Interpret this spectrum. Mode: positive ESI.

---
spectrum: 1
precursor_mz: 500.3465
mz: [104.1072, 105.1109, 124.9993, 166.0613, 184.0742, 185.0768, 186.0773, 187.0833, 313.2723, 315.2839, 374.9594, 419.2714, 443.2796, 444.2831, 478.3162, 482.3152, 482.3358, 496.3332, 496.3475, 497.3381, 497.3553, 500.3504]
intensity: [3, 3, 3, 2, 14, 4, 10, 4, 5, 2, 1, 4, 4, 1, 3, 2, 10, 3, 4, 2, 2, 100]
Neutral losses: H2O to 482.3358. By mass alone: 104.1072 C5H14NO+. Possible markers: 104.1072 (choline). Formula candidates: C29H46N3O4+, score 0.24. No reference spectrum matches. tR 1.6 min.

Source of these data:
Source: Rattus norvegicus
This injection: feeding state: Fast; material: plasma; time: 52 weeks of diet; treatment: caloric restriction 40%; method: reversed phase LC-QTOF; genotype: high capacity runner
Study: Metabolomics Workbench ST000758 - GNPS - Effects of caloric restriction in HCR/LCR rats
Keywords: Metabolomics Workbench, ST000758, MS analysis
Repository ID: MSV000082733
